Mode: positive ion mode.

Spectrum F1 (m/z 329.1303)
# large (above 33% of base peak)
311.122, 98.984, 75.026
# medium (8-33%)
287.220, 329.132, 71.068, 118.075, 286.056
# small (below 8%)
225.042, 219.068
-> Best ion formula, uncertain: C18H21N2O2S+. This scan alone may not settle the call. Estimated probability 0.70. tR 6.4 min.

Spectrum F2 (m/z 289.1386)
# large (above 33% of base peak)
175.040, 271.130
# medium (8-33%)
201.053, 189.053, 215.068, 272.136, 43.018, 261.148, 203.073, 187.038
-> Fragments with one fitting formula: 43.018 C2H3O+. tR 6.4 min.

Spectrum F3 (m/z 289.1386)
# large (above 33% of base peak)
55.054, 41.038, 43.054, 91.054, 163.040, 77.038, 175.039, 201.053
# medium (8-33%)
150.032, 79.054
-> Fragments with one fitting formula: 55.054 C4H7+, 43.054 C3H7+, 41.038 C3H5+. Ranked ion formulas (unconfirmed): C12H21N2O6+ (score 0.52, explains 83%). Top candidate: [M+H]+ of C12H20N2O6. tR 6.4 min.

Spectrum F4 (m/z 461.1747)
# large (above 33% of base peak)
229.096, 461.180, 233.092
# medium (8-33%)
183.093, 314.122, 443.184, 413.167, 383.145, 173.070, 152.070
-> Ranked ion formulas (unconfirmed): C19H29N2O11+ (score 0.18, explains 88%). tR 6.4 min.

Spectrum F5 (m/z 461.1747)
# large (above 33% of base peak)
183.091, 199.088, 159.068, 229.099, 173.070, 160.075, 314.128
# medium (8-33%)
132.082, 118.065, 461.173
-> Fragments with one fitting formula: 118.065 C8H8N+. tR 6.4 min.

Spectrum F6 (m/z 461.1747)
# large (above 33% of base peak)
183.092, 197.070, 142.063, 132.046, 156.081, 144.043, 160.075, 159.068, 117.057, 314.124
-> Fragments with one fitting formula: 156.081 C11H10N+. tR 6.4 min.

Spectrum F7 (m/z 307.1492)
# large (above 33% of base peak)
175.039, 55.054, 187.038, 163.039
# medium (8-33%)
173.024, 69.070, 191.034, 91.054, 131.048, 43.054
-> Best ion formula, uncertain: C15H24NaO5+. This spectrum alone may not be enough to confirm it. tR 6.4 min.

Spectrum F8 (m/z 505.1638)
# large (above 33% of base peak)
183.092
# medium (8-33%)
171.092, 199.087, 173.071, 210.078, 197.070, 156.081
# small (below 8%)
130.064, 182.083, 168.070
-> Fragments with one fitting formula: 156.081 C11H10N+, 130.064 C9H8N+. tR 6.4 min.

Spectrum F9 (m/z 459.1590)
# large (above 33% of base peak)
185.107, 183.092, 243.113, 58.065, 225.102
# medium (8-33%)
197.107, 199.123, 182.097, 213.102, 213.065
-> Fragments with one fitting formula: 58.065 C3H8N+. Ranked ion formulas (unconfirmed): C19H27N2O11+ (score 0.38, explains 94%). tR 6.4 min.

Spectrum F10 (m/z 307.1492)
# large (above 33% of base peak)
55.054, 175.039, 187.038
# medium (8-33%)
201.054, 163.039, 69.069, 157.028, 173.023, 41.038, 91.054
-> Best ion formula, uncertain: C15H24NaO5+. This spectrum alone may not be enough to confirm it. Estimated probability 0.56. tR 6.4 min.

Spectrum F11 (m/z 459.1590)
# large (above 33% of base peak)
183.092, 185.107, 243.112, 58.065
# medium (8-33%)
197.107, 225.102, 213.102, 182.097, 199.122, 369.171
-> Fragments with one fitting formula: 58.065 C3H8N+. tR 6.4 min.

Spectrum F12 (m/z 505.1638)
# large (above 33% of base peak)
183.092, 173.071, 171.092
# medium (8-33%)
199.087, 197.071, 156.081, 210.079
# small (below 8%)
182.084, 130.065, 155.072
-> Fragments with one fitting formula: 156.081 C11H10N+, 130.065 C9H8N+. Ranked ion formulas (unconfirmed): C20H29N2O13+ (score 0.09, explains 94%). tR 6.5 min.

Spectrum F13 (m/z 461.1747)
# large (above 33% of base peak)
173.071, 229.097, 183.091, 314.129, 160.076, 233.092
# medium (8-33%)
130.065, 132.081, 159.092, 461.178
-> Fragments with one fitting formula: 132.081 C9H10N+, 130.065 C9H8N+. tR 6.5 min.

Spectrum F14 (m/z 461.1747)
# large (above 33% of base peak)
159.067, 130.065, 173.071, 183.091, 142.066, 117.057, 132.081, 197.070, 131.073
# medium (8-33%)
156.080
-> Fragments with one fitting formula: 142.066 C10H8N+, 132.081 C9H10N+, 130.065 C9H8N+. Ranked ion formulas (unconfirmed): C19H29N2O11+ (score 0.27, explains 93%). tR 6.5 min.

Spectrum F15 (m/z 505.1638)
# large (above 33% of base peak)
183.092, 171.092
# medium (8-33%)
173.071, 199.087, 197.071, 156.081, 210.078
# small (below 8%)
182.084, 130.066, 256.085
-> Fragments with one fitting formula: 156.081 C11H10N+, 130.066 C9H8N+. Ranked ion formulas (unconfirmed): C20H29N2O13+ (score 0.10, explains 94%). tR 6.5 min.

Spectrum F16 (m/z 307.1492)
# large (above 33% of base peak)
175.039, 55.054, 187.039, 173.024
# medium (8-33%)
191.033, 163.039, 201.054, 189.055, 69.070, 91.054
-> Best ion formula, uncertain: C15H24NaO5+. This spectrum alone may not be enough to confirm it. Estimated probability 0.55. tR 6.5 min.

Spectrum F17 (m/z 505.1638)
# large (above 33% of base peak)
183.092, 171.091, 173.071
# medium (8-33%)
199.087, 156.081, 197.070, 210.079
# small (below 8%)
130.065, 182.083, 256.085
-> Fragments with one fitting formula: 171.091 C11H11N2+, 156.081 C11H10N+, 130.065 C9H8N+. tR 6.5 min.

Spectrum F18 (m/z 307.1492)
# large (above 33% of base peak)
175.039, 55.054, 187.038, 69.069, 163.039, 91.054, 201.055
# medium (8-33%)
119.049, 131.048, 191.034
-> Best ion formula, uncertain: C15H24NaO5+. This spectrum alone may not be enough to confirm it. Estimated probability 0.66. tR 6.5 min.

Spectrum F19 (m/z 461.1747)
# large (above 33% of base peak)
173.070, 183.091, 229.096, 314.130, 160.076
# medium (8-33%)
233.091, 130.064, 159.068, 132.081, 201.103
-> Fragments with one fitting formula: 132.081 C9H10N+. Ranked ion formulas (unconfirmed): C19H29N2O11+ (score 0.27, explains 94%). tR 6.5 min.

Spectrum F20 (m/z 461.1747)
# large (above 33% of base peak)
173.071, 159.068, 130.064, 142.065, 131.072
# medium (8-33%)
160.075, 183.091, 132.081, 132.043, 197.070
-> Fragments with one fitting formula: 142.065 C10H8N+, 132.081 C9H10N+, 130.064 C9H8N+. tR 6.5 min.

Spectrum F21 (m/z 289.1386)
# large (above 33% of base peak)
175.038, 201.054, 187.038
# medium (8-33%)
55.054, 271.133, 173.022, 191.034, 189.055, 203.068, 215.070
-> Fragments with one fitting formula: 55.054 C4H7+. tR 6.5 min.

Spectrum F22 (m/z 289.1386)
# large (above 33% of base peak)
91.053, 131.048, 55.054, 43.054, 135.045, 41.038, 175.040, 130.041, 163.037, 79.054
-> Fragments with one fitting formula: 91.053 C7H7+, 55.054 C4H7+, 43.054 C3H7+. tR 6.5 min.

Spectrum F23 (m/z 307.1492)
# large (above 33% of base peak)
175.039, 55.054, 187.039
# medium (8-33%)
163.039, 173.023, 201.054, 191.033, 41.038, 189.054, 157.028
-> Fragments with one fitting formula: 55.054 C4H7+, 41.038 C3H5+. tR 6.5 min.

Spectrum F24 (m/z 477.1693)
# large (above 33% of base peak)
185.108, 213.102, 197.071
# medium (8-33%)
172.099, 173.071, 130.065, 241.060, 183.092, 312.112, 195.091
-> Fragments with one fitting formula: 130.065 C9H8N+. Ranked ion formulas (unconfirmed): C19H29N2O12+ (score 0.19, explains 97%). tR 6.6 min.

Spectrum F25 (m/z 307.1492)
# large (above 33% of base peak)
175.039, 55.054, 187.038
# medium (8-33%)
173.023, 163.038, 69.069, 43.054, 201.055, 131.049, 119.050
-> Best ion formula, uncertain: C15H24NaO5+. This spectrum alone may not be enough to confirm it. tR 6.6 min.

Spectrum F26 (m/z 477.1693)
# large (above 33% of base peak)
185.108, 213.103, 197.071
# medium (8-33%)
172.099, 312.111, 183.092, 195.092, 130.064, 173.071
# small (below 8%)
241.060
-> Fragments with one fitting formula: 130.064 C9H8N+. Ranked ion formulas (unconfirmed): C19H29N2O12+ (score 0.19, explains 97%). tR 6.6 min.

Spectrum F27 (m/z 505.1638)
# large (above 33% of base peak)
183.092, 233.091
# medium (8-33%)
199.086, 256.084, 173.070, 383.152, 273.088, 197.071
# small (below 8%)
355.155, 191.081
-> Ranked ion formulas (unconfirmed): C24H29N2O8S+ (score 0.13, explains 97%). tR 6.6 min.

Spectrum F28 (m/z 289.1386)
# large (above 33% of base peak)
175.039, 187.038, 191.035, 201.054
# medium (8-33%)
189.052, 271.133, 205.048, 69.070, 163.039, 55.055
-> Fragments with one fitting formula: 69.070 C5H9+, 55.055 C4H7+. tR 6.6 min.

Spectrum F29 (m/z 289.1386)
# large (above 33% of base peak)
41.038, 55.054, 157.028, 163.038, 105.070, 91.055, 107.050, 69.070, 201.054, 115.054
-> Fragments with one fitting formula: 91.055 C7H7+, 55.054 C4H7+, 41.038 C3H5+. tR 6.6 min.

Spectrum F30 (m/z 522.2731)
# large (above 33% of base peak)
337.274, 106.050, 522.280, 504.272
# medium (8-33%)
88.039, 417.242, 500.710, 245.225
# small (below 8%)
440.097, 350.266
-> Fragments with one fitting formula: 106.050 C3H8NO3+, 88.039 C3H6NO2+. tR 6.6 min.

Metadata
Organism or sample type: Penicillium atrosanguineum
Instrument: 6545 Q-TOF LC/MS
Preparation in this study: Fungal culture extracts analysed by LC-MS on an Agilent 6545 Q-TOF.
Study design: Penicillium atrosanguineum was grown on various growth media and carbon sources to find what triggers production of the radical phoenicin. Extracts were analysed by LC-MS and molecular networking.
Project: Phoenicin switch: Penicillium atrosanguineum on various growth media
